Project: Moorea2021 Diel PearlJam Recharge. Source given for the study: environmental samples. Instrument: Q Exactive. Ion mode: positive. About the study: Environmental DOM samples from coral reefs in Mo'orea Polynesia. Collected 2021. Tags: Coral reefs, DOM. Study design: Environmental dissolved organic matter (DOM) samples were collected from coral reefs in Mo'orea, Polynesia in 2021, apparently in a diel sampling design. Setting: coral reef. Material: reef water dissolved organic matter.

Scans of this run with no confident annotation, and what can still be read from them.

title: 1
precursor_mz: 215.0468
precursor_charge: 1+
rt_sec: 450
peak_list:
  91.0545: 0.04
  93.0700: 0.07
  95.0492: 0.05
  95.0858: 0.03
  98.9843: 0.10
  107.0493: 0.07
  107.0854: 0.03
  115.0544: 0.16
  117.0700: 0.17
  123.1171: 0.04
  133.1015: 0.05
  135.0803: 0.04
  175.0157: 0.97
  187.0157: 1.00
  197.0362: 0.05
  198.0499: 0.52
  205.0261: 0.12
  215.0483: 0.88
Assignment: Likely formula C9H11O4P ([M+H]+, ion C9H12O4P+). Confidence 0.90.
Fragment ions: 91.0545 = C7H7+; 93.0700 = C7H9+; 95.0492 = C6H7O+; 98.9843 = H4O4P+; 107.0493 = C7H7O+; 115.0544 = C9H7+; 117.0700 = C9H9+; 175.0157 = C6H8O4P+; 187.0157 = C7H8O4P+; 197.0362 = C9H10O3P+; 215.0483 = precursor

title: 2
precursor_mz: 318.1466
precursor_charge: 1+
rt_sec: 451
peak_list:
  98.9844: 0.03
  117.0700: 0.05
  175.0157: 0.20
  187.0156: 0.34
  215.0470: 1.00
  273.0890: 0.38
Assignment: Tentative formulas, best first: C14H25NO5P+, score 0.49; C19H21NNaO2+, score 0.11. Neutral losses: C2H7N to 273.0890.

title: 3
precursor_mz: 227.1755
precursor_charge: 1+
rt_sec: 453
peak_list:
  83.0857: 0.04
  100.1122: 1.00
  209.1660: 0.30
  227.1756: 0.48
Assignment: [M+H]+ of C12H22N2O2; best candidate, uncertain: 1,8-diazacyclotetradecane-2,7-dione, O=C1CCCCC(=O)NCCCCCCN1. Confidence 0.65.
Structure candidates for C12H22N2O2 [M+H]+, most likely first: 1,8-diazacyclotetradecane-2,7-dione, O=C1CCCCC(=O)NCCCCCCN1: 0.65; none of these: 0.35
Fragment ions: 83.0857 = C6H11+; 100.1122 = C6H14N+; 209.1660 = C12H21N2O+; 227.1756 = precursor

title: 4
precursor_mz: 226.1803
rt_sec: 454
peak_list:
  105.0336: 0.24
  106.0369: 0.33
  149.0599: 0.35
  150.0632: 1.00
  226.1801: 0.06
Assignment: The ion is C13H24NO2+. A better scan would help confirm this. Much of the strong signal is not assigned to this ion.

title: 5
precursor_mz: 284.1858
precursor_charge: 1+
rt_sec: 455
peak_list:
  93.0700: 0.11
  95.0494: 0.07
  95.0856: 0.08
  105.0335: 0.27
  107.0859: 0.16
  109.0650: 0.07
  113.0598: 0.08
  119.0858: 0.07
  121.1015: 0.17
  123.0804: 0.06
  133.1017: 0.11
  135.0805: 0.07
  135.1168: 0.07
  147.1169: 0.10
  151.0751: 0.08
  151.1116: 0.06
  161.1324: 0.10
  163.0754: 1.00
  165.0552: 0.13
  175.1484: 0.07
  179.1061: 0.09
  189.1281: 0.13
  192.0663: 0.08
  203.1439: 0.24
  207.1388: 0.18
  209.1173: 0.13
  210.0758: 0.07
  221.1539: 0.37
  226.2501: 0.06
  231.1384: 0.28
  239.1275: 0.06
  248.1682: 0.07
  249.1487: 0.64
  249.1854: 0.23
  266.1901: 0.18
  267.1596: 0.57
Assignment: Likely formula C15H22O4 ([M+NH4]+, ion C15H26NO4+). Confidence 0.95.
Fragment ions: 93.0700 = C7H9+; 95.0494 = C6H7O+; 95.0856 = C7H11+; 105.0335 = C7H5O+; 107.0859 = C8H11+; 109.0650 = C7H9O+; 113.0598 = C6H9O2+; 119.0858 = C9H11+; 121.1015 = C9H13+; 123.0804 = C8H11O+; 133.1017 = C10H13+; 135.0805 = C9H11O+; 135.1168 = C10H15+; 147.1169 = C11H15+; 151.0751 = C9H11O2+; 151.1116 = C10H15O+; 161.1324 = C12H17+; 175.1484 = C13H19+; 179.1061 = C11H15O2+; 189.1281 = C13H17O+; 203.1439 = C14H19O+; 207.1388 = C13H19O2+; 209.1173 = C12H17O3+; 221.1539 = C14H21O2+; 231.1384 = C15H19O2+; 239.1275 = C13H19O4+; 249.1487 = C15H21O3+; 267.1596 = C15H23O4+

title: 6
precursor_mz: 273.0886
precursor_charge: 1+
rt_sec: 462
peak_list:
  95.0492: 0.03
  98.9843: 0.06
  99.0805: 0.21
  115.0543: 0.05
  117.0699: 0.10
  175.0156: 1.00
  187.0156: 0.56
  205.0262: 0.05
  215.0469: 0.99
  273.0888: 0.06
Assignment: Tentative composition C12H18O5P+. Confidence 0.78.
Fragment ions: 98.9843 = H4O4P+; 99.0805 = C6H11O+; 115.0543 = C9H7+; 117.0699 = C9H9+; 175.0156 = C6H8O4P+; 187.0156 = C7H8O4P+; 205.0262 = C7H10O5P+; 215.0469 = C9H12O4P+; 273.0888 = precursor

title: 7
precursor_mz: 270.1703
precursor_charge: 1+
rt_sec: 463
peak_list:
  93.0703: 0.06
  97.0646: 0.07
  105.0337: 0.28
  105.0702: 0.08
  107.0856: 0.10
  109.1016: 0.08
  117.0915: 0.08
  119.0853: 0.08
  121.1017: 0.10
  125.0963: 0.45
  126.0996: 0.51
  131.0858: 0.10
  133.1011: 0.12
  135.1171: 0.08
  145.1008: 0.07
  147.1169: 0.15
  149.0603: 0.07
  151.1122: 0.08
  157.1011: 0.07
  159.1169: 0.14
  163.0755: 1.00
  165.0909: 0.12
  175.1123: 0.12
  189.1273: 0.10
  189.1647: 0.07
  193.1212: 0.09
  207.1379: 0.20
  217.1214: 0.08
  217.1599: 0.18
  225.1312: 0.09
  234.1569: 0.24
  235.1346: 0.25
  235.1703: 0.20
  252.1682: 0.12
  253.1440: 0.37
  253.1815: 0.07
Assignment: Likely formula C14H20O4 ([M+NH4]+, ion C14H24NO4+).

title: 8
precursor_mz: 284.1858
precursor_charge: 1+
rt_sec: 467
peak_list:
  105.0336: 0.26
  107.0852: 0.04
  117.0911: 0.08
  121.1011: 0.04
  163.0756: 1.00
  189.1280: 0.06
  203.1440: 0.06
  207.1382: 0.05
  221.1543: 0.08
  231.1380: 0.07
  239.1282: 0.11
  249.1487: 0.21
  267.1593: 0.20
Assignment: Likely formula C15H22O4 ([M+NH4]+, ion C15H26NO4+). Much of the strong signal is not assigned to this ion.

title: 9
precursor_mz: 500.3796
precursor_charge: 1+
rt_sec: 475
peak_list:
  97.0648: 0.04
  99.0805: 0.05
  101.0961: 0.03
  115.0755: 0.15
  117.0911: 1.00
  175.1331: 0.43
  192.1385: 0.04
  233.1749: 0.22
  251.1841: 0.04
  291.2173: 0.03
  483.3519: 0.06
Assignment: [M+NH4]+ of C24H50O9, probably PPG (8), CC(O)COC(C)COC(C)COC(C)COC(C)COC(C)COC(C)COC(C)CO. Class: Organooxygen compounds. Confidence 0.77.
Structure candidates for C24H50O9 [M+NH4]+, most likely first: PPG (8), CC(O)COC(C)COC(C)COC(C)COC(C)COC(C)COC(C)COC(C)CO: 0.77; OCCCOCCCOCCCOCCCOCCCOCCCOCCCOCCCO: 0.05; CC(O)COC(C)COC(C)COC(C)COCC(C)OCC(C)OCC(C)OCC(C)O: 0.04; none of these: 0.14
Fragment ions: 99.0805 = C6H11O+; 115.0755 = C6H11O2+; 117.0911 = C6H13O2+; 175.1331 = C9H19O3+; 192.1385 = C12H18NO+; 233.1749 = C12H25O4+; 483.3519 = C24H51O9+

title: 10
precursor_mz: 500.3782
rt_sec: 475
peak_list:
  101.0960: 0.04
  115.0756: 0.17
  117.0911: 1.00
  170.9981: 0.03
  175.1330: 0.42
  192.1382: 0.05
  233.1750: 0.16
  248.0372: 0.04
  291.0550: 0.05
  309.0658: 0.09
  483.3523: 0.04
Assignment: [M+NH4]+ of C24H50O9, probably PPG (8), CC(O)COC(C)COC(C)COC(C)COC(C)COC(C)COC(C)COC(C)CO. Class: Organooxygen compounds. Confidence 0.75.
Structure candidates for C24H50O9 [M+NH4]+, most likely first: PPG (8), CC(O)COC(C)COC(C)COC(C)COC(C)COC(C)COC(C)COC(C)CO: 0.75; OCCCOCCCOCCCOCCCOCCCOCCCOCCCOCCCO: 0.05; CC(O)COC(C)COC(C)COC(C)COCC(C)OCC(C)OCC(C)OCC(C)O: 0.04; none of these: 0.16
Fragment ions: 115.0756 = C6H11O2+; 117.0911 = C6H13O2+; 175.1330 = C9H19O3+; 192.1382 = C12H18NO+; 233.1750 = C12H25O4+; 483.3523 = C24H51O9+

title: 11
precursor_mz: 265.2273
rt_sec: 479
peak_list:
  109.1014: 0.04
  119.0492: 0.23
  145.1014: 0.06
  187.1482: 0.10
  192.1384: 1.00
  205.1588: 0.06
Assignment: Tentative formulas, best first: C16H29N2O+, score 0.54. The first would be C16H28N2O as [M+H]+. Assuming C16H29N2O+: fragment formulas: 205.1588 C14H21O+, 192.1384 C12H18NO+, 187.1482 C14H19+, 145.1014 C11H13+, 119.0492 C8H7O+.

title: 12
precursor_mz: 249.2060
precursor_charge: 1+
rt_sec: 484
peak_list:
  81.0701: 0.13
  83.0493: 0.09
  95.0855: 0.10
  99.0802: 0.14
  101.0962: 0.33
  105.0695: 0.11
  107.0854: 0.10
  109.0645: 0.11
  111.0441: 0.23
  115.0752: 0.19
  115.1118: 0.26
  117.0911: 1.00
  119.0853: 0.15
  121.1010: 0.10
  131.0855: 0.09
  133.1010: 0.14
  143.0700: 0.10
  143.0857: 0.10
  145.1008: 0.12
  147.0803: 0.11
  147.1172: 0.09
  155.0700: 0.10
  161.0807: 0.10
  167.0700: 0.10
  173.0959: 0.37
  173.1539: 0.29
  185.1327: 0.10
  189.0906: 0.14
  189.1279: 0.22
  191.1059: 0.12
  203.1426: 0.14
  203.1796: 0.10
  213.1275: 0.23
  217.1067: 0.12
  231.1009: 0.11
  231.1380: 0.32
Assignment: Likely formula C13H28O4 ([M+H]+, ion C13H29O4+). Class: Organooxygen compounds. Confidence 0.89.
Fragment ions: 81.0701 = C6H9+; 83.0493 = C5H7O+; 95.0855 = C7H11+; 99.0802 = C6H11O+; 101.0962 = C6H13O+; 105.0695 = C8H9+; 107.0854 = C8H11+; 109.0645 = C7H9O+; 115.0752 = C6H11O2+; 115.1118 = C7H15O+; 117.0911 = C6H13O2+; 119.0853 = C9H11+; 121.1010 = C9H13+; 133.1010 = C10H13+; 147.1172 = C11H15+; 173.1539 = C10H21O2+

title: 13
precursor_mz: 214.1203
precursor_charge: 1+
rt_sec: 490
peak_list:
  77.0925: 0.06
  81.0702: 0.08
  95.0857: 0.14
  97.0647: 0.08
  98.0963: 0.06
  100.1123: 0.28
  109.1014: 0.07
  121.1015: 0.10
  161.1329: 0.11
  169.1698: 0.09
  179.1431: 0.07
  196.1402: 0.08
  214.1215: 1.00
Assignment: Tentative composition C12H17NNaO+. A better scan would help confirm this. Confidence 0.79.
Fragment ions: 81.0702 = C6H9+; 95.0857 = C7H11+; 97.0647 = C6H9O+; 98.0963 = C6H12N+; 100.1123 = C6H14N+; 109.1014 = C8H13+; 121.1015 = C9H13+; 161.1329 = C12H17+; 214.1215 = precursor

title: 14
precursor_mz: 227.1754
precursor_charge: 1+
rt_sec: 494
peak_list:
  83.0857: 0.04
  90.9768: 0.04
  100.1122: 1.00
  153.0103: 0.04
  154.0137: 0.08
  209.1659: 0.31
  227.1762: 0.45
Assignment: [M+H]+ of C12H22N2O2; best candidate, uncertain: 1,8-diazacyclotetradecane-2,7-dione, O=C1CCCCC(=O)NCCCCCCN1. Confidence 0.64.
Structure candidates for C12H22N2O2 [M+H]+, most likely first: 1,8-diazacyclotetradecane-2,7-dione, O=C1CCCCC(=O)NCCCCCCN1: 0.64; none of these: 0.36
Fragment ions: 100.1122 = C6H14N+; 209.1659 = C12H21N2O+; 227.1762 = precursor

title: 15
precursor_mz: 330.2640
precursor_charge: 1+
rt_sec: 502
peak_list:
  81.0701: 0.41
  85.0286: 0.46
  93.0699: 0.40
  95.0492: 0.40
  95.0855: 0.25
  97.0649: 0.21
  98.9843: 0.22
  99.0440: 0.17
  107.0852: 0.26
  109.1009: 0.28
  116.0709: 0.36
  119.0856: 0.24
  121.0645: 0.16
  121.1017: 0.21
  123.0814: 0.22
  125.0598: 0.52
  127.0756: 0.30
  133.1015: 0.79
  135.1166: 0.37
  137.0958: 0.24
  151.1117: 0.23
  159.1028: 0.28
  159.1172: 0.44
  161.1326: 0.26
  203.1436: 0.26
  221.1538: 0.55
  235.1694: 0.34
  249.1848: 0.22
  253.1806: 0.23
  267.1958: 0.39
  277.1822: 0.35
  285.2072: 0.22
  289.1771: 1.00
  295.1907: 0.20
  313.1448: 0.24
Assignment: Tentative composition C18H36NO4+. Confidence 0.72.
Fragment ions: 81.0701 = C6H9+; 85.0286 = C4H5O2+; 93.0699 = C7H9+; 95.0492 = C6H7O+; 95.0855 = C7H11+; 97.0649 = C6H9O+; 99.0440 = C5H7O2+; 107.0852 = C8H11+; 109.1009 = C8H13+; 119.0856 = C9H11+; 121.0645 = C8H9O+; 121.1017 = C9H13+; 123.0814 = C8H11O+; 125.0598 = C7H9O2+; 127.0756 = C7H11O2+; 133.1015 = C10H13+; 135.1166 = C10H15+; 137.0958 = C9H13O+; 151.1117 = C10H15O+; 159.1172 = C12H15+; 161.1326 = C12H17+; 235.1694 = C15H23O2+; 249.1848 = C16H25O2+; 253.1806 = C15H25O3+; 267.1958 = C16H27O3+; 285.2072 = C16H29O4+

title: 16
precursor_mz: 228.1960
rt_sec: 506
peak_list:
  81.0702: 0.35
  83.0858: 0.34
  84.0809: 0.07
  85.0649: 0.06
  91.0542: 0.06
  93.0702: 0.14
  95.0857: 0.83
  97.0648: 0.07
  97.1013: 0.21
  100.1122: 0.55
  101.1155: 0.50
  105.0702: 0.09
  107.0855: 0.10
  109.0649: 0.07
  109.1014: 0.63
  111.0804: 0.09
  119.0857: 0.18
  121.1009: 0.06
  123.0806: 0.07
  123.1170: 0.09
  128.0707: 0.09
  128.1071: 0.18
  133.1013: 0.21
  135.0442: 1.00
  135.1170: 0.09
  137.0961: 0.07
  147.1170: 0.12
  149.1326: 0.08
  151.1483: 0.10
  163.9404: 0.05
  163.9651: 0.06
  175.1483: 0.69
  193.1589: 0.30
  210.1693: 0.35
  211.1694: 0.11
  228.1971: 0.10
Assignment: Likely formula C13H25NO2 ([M+H]+, ion C13H26NO2+). Confidence 0.92.
Structure candidates for C13H25NO2 [M+H]+, most likely first: 13-aminotridec-8-enoic acid, NCCCCC=CCCCCCCC(=O)O: 0.37; none of these: 0.63
Fragment ions: 81.0702 = C6H9+; 83.0858 = C6H11+; 84.0809 = C5H10N+; 85.0649 = C5H9O+; 91.0542 = C7H7+; 93.0702 = C7H9+; 95.0857 = C7H11+; 97.0648 = C6H9O+; 97.1013 = C7H13+; 100.1122 = C6H14N+; 105.0702 = C8H9+; 107.0855 = C8H11+; 109.0649 = C7H9O+; 109.1014 = C8H13+; 111.0804 = C7H11O+; 119.0857 = C9H11+; 121.1009 = C9H13+; 123.0806 = C8H11O+; 123.1170 = C9H15+; 128.0707 = C6H10NO2+; 128.1071 = C7H14NO+; 133.1013 = C10H13+; 135.1170 = C10H15+; 147.1170 = C11H15+; 149.1326 = C11H17+; 151.1483 = C11H19+; 175.1483 = C13H19+; 193.1589 = C13H21O+; 211.1694 = C13H23O2+; 228.1971 = precursor
